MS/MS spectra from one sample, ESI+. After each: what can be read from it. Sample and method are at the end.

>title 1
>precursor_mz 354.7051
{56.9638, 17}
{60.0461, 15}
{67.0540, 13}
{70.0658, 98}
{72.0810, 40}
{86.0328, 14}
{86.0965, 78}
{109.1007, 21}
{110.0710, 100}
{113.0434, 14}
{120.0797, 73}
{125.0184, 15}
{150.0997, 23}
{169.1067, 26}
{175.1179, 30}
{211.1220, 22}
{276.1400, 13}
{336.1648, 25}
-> Low-mass fragments fit 109.1007 C8H13+, 86.0965 C5H12N+, 72.0810 C4H10N+, 70.0658 C4H8N+, 67.0540 C5H7+. Often a marker: 86.0965 (leucine or isoleucine immonium), 70.0658 (proline immonium); isomers are possible.

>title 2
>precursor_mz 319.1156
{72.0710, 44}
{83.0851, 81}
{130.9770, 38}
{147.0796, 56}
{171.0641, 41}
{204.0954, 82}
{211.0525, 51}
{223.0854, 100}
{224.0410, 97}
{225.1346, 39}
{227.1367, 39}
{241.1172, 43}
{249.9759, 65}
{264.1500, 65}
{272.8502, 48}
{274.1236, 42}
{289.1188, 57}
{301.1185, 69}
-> Low-mass fragments fit 83.0851 C6H11+.

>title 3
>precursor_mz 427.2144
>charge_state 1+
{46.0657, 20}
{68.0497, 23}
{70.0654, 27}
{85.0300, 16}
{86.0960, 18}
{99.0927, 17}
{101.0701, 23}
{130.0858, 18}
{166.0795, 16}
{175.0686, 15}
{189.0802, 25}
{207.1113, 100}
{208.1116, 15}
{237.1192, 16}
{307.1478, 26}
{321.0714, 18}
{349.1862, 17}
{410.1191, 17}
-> Low-mass fragments fit 101.0701 C4H9N2O+, 99.0927 C5H11N2+, 86.0960 C5H12N+, 70.0654 C4H8N+, 68.0497 C4H6N+, 46.0657 C2H8N+. Often a marker: 86.0960 (leucine or isoleucine immonium), 70.0654 (proline immonium); isomers are possible.

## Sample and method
Source: Homo sapiens
Mass spectrometer: 6545 Q-TOF LC/MS
Title: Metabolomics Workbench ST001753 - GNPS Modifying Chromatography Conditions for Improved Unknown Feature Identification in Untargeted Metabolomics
